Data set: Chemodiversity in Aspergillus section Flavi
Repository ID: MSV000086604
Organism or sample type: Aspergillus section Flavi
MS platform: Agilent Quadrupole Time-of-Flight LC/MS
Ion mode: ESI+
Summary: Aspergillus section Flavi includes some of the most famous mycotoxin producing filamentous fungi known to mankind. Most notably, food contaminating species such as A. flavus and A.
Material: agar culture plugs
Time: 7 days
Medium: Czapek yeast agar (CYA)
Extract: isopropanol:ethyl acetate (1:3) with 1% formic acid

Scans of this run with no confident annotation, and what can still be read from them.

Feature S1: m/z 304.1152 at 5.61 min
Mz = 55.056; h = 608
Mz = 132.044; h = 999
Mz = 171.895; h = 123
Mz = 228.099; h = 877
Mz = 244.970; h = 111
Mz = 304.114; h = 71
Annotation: Peaks explained: 228.099 C12H15NNaO2+, 132.044 C8H6NO+. Best ion formula, uncertain: C14H19NNaO5+.

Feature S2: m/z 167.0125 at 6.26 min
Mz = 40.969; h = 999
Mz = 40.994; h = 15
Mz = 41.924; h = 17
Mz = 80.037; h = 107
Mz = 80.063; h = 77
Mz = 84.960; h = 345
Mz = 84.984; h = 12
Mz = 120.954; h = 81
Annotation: Likely inorganic or metal-containing ion. This scan alone may not settle the call.

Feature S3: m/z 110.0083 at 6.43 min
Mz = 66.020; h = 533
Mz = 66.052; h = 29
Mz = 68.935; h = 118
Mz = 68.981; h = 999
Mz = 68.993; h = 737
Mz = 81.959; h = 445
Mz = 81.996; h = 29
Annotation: Best ion formula, uncertain: CH4NO5+. Some main peaks are unassigned, so the spectrum may be mixed.

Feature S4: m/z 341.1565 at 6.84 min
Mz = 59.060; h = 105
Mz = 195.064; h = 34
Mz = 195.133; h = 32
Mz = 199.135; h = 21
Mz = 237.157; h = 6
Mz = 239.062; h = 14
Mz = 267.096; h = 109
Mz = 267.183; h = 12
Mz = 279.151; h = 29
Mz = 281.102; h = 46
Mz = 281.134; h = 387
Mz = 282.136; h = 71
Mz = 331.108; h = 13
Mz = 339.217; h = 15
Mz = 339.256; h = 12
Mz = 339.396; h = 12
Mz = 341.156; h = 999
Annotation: Mass differences fit C2H4O2 to 281.134. Small ions: 59.060 C2H7N2+. Ranked ion formulas (unconfirmed): C13H21N6O5+ (score 0.17, explains 51%).

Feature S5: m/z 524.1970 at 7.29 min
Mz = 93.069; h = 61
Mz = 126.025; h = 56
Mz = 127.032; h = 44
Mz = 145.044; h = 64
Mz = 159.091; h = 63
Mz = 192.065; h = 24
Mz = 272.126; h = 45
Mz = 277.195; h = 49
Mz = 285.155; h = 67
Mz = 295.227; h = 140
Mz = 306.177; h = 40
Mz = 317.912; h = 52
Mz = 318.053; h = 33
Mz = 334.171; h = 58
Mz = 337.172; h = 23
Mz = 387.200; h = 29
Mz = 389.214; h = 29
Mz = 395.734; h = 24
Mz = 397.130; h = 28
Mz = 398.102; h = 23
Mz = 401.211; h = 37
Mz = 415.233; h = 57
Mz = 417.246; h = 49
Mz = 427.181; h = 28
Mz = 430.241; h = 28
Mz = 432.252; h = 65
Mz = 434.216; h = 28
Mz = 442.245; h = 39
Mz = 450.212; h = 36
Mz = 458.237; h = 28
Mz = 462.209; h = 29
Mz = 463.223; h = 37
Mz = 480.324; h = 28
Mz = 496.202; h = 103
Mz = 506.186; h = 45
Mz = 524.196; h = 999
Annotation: Mass differences fit H2O to 506.186, CO to 496.202. Small ions: 159.091 C10H11N2+, 93.069 C7H9+. Often a marker: 159.091 (tryptophan immonium); isomers are possible.

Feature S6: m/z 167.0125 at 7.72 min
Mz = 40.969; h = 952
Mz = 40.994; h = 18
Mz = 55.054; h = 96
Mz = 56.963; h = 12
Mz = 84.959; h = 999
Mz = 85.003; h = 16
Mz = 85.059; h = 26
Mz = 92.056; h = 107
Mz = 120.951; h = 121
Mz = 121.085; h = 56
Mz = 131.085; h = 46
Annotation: Likely inorganic or metal-containing ion.

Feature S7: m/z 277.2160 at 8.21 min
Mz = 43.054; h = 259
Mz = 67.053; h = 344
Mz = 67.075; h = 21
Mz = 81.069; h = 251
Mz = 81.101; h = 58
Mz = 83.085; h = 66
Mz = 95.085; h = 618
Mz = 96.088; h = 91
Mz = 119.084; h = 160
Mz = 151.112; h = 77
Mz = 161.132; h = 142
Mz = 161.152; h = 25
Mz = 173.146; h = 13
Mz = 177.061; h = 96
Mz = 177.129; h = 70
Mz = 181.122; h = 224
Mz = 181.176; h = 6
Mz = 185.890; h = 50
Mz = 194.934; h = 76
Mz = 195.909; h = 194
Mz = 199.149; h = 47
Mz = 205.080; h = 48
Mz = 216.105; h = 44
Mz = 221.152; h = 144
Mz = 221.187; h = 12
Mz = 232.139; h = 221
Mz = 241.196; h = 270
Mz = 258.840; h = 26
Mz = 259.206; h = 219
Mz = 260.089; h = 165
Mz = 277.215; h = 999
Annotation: Mass differences fit H2O to 259.206. Ion C18H29O2+, likely [M+H]+ of C18H28O2; structure open.
Possible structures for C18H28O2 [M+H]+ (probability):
19-Nor-5-androstenediol, CC12CCC3C4CCC(O)CC4=CCC3C1CCC2O: 0.25
CC12CCC3C4=C(CCC3C1CCC2O)CC(O)CC4: 0.04
something else: 0.71

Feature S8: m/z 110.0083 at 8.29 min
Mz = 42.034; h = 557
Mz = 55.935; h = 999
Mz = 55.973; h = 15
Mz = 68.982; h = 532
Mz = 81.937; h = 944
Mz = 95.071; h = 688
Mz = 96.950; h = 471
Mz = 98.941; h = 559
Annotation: Likely inorganic or metal-containing ion.

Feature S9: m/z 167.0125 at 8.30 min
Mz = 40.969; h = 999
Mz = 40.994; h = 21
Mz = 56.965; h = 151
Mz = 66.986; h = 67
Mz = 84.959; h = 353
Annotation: Likely inorganic or metal-containing ion.

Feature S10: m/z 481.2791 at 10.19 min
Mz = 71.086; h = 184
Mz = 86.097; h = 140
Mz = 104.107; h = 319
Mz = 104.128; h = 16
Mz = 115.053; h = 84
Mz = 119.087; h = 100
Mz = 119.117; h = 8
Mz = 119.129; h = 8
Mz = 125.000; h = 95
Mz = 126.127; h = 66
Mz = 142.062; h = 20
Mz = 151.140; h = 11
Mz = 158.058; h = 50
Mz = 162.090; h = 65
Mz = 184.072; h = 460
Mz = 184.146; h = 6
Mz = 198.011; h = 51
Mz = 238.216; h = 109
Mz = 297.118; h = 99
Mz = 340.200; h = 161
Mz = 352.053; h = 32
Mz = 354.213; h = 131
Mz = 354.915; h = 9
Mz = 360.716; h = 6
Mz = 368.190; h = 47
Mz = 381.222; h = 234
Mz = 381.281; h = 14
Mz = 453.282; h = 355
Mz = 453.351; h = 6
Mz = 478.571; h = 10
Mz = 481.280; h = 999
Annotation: Small ions: 126.127 C8H16N+, 104.107 C5H14NO+, 86.097 C5H12N+, 71.086 C5H11+. Often a marker: 104.107 (choline); isomers are possible.

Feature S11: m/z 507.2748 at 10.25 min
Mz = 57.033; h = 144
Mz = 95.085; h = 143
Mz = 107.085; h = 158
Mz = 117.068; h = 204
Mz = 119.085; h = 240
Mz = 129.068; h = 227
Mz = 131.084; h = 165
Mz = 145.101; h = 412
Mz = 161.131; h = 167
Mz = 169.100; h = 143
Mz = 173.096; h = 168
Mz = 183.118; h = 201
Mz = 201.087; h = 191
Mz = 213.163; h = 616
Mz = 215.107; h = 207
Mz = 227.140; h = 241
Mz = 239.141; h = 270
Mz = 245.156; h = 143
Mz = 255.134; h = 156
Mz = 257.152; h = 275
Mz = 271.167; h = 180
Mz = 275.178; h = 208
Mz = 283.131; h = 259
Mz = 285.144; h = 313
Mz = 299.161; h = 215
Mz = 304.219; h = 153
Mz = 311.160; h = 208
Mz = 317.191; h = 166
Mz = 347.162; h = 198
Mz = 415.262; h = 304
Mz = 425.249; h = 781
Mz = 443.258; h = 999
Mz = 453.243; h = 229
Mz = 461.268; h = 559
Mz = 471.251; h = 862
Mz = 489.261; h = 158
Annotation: Mass differences fit CH2O2 to 461.268, 3 H2O to 453.243, CH2O2 + H2O to 443.258. Small ions: 169.100 C13H13+, 145.101 C11H13+, 57.033 C3H5O+.

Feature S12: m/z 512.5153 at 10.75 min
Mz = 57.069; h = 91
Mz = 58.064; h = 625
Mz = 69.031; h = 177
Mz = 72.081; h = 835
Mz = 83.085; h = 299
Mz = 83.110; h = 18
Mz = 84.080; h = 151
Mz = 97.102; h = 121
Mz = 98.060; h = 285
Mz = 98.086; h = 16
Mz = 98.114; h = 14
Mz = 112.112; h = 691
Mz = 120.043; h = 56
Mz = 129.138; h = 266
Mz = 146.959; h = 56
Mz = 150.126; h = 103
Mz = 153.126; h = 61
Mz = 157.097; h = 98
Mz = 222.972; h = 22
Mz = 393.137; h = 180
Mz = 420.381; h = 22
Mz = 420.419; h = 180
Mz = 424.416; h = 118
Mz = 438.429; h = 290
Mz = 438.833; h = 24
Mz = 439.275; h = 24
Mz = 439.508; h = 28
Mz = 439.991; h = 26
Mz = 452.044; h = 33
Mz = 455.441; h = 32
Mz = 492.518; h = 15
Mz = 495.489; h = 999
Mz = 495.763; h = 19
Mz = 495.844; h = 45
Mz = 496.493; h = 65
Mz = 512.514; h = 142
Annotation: Mass differences fit NH3 to 495.489. Small ions: 157.097 C7H13N2O2+, 129.138 C7H17N2+, 112.112 C7H14N+, 98.060 C5H8NO+, 83.085 C6H11+, 57.069 C4H9+.

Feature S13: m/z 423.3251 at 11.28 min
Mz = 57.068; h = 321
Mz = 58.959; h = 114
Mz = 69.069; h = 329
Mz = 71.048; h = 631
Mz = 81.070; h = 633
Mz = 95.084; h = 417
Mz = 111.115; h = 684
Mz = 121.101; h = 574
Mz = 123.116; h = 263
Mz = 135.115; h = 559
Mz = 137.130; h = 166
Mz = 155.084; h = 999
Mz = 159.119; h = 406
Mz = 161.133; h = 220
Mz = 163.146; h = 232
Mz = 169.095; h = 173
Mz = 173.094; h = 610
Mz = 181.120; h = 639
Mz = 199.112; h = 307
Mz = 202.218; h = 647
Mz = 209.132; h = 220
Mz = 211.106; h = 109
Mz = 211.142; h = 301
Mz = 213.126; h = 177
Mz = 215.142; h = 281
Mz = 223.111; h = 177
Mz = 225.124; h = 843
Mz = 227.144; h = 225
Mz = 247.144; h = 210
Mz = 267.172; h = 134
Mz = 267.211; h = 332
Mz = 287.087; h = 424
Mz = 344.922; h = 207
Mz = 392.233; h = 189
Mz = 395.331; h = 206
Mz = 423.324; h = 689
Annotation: Mass differences fit CO to 395.331. Main product ions: 267.211 C20H27+, 121.101 C9H13+, 81.070 C6H9+, 71.048 C4H7O+. Best ion formula, uncertain: C29H43O2+.

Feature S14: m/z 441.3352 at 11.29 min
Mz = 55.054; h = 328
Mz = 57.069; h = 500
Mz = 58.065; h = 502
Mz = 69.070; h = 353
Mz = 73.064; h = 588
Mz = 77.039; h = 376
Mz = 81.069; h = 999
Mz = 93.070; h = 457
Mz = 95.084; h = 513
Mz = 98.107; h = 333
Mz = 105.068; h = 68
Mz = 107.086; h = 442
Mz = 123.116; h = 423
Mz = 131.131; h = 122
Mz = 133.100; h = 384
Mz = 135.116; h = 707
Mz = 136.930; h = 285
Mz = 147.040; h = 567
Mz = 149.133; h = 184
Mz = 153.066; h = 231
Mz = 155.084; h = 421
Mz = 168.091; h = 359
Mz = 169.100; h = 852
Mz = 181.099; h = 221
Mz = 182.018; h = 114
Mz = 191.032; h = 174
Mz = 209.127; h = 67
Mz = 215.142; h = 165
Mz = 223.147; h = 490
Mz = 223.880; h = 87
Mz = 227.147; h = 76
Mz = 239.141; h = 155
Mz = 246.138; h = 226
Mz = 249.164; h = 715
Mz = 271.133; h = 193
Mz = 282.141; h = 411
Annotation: Best ion formula, uncertain: C29H45O3+.

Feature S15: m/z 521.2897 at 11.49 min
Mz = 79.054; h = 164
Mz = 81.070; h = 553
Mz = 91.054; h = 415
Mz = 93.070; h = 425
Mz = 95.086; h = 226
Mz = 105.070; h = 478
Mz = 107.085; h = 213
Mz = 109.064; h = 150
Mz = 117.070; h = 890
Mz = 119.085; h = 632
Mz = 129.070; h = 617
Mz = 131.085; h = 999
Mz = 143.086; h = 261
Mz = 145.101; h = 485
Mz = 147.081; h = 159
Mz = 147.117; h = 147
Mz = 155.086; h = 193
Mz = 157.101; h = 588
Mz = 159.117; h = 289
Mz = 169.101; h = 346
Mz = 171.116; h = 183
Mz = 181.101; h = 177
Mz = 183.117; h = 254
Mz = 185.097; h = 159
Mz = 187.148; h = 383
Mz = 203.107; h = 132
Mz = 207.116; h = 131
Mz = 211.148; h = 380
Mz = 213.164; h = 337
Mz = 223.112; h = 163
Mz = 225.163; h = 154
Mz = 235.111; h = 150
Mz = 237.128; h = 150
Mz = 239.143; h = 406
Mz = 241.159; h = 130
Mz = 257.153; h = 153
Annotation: Composition C32H41O6+; not identified further. This scan alone may not settle the call.
